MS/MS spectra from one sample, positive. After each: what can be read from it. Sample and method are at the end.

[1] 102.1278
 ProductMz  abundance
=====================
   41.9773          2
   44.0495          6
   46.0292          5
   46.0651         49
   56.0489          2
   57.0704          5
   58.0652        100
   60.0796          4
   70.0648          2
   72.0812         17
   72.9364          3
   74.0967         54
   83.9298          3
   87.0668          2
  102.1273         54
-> [M+H]+ of C6H15N, probably Triethylamine, CCN(CC)CC. Likely class: Organonitrogen compounds.
Peak formulas, by exact mass: m/z 102.1273 C6H16N+ (precursor); m/z 74.0967 C4H12N+ (loss of C2H4); m/z 72.0812 C4H10N+ (loss of C2H6); m/z 60.0796 C3H10N+ (loss of C3H6); m/z 58.0652 C3H8N+ (loss of C3H8); m/z 57.0704 C4H9+ (loss of C2H7N); m/z 46.0651 C2H8N+ (loss of C4H8); m/z 44.0495 C2H6N+ (loss of C4H10)
Ranked candidates for C6H15N [M+H]+: Triethylamine, CCN(CC)CC, p=0.80; other, p=0.20

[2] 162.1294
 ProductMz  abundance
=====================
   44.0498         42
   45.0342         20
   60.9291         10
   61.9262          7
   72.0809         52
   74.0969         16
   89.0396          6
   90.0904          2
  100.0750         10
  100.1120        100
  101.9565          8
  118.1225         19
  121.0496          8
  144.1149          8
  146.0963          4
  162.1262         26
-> Fragments with one fitting formula: 100.1120 C6H14N+, 72.0809 C4H10N+, 44.0498 C2H6N+.

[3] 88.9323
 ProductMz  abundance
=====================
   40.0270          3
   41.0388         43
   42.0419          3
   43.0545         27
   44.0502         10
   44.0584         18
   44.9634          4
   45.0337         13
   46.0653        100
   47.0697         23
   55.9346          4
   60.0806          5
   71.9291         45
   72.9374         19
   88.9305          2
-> Likely iron adduct ion: FeHO2+.

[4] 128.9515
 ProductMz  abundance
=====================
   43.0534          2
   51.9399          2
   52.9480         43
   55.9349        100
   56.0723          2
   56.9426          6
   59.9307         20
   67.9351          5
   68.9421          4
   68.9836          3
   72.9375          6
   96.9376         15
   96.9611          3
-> Likely inorganic or metal-containing ion.

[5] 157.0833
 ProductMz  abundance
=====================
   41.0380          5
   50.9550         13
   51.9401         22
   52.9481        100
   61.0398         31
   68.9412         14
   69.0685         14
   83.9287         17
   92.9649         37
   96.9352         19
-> Likely inorganic or metal-containing ion.

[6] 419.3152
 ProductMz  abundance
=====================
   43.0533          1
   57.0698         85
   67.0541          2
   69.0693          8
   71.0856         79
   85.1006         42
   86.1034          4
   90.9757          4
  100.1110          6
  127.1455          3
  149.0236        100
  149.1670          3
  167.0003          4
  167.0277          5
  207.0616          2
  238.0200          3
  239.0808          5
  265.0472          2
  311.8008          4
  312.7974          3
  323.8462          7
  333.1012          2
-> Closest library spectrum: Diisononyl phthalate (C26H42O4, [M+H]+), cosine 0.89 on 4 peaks; too weak to name it. Tentative formulas, best first: C26H43O4+, score 0.81. The first would be C26H42O4 as [M+H]+. Under C26H43O4+: fragments: 149.0236 C8H5O3+, 85.1006 C6H13+, 71.0856 C5H11+, 69.0693 C5H9+, 57.0698 C4H9+.

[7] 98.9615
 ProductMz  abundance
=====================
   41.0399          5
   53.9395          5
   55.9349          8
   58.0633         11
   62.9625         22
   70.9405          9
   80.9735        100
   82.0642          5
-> Likely inorganic or metal-containing ion.

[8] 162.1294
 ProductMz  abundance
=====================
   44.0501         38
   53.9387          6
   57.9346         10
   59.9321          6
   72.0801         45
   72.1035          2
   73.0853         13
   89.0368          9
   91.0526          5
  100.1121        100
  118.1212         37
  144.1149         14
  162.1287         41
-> Fragments with one fitting formula: 100.1121 C6H14N+, 72.0801 C4H10N+, 44.0501 C2H6N+.

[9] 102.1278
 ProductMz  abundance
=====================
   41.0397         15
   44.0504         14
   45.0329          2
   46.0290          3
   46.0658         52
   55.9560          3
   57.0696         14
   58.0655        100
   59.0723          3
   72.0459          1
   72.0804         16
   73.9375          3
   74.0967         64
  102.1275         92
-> [M+H]+ of C6H15N, probably Triethylamine, CCN(CC)CC. Likely class: Organonitrogen compounds.
Peak formulas, by exact mass: m/z 102.1275 C6H16N+ (precursor); m/z 74.0967 C4H12N+ (loss of C2H4); m/z 72.0804 C4H10N+ (loss of C2H6); m/z 58.0655 C3H8N+ (loss of C3H8); m/z 57.0696 C4H9+ (loss of C2H7N); m/z 46.0658 C2H8N+ (loss of C4H8); m/z 44.0504 C2H6N+ (loss of C4H10)
Ranked candidates for C6H15N [M+H]+: Triethylamine, CCN(CC)CC, p=0.80; other, p=0.20

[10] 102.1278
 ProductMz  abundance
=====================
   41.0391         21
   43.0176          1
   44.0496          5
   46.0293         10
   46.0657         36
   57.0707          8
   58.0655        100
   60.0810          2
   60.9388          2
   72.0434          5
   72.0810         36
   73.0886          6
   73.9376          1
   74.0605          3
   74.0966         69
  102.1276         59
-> [M+H]+ of C6H15N, probably Triethylamine, CCN(CC)CC. Likely class: Organonitrogen compounds.
Peak formulas, by exact mass: m/z 102.1276 C6H16N+ (precursor); m/z 74.0966 C4H12N+ (loss of C2H4); m/z 72.0810 C4H10N+ (loss of C2H6); m/z 58.0655 C3H8N+ (loss of C3H8); m/z 57.0707 C4H9+ (loss of C2H7N); m/z 46.0657 C2H8N+ (loss of C4H8); m/z 44.0496 C2H6N+ (loss of C4H10); m/z 41.0391 C3H5+ (loss of C3H11N)
Ranked candidates for C6H15N [M+H]+: Triethylamine, CCN(CC)CC, p=0.80; other, p=0.20

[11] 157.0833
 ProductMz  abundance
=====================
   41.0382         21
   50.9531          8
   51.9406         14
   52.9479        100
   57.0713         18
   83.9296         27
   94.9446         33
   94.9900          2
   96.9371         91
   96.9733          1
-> Likely inorganic or metal-containing ion.

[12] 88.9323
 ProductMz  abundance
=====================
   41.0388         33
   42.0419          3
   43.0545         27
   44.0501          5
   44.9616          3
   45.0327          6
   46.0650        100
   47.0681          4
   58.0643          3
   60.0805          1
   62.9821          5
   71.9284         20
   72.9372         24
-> Likely iron adduct ion: FeHO2+.

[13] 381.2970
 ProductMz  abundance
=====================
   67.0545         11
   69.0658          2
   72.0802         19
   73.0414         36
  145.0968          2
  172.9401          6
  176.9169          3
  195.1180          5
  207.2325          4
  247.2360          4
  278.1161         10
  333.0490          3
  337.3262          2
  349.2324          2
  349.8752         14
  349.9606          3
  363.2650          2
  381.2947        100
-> Fragments with one fitting formula: 145.0968 C6H13N2O2+, 72.0802 C4H10N+, 67.0545 C5H7+.

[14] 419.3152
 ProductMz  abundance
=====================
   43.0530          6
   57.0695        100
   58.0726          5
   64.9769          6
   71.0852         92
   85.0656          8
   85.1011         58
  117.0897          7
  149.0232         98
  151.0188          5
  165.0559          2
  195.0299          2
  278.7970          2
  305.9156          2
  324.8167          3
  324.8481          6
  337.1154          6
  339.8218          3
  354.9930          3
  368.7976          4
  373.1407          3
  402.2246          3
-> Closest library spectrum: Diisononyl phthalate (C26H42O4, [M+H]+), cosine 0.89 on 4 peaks; too weak to name it. Tentative formulas, best first: C26H43O4+, score 0.81. The first would be C26H42O4 as [M+H]+. Under C26H43O4+: peaks explained: 149.0232 C8H5O3+, 117.0897 C6H13O2+, 85.1011 C6H13+, 85.0656 C5H9O+, 71.0852 C5H11+, 57.0695 C4H9+.

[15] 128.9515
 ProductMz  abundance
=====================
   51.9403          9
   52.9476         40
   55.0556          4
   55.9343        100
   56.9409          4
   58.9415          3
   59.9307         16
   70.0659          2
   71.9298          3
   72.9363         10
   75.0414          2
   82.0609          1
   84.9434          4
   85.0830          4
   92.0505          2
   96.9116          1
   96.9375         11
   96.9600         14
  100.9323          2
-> Likely inorganic or metal-containing ion.

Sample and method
Source: Homo sapiens
MS platform: 6545 Q-TOF LC/MS
Data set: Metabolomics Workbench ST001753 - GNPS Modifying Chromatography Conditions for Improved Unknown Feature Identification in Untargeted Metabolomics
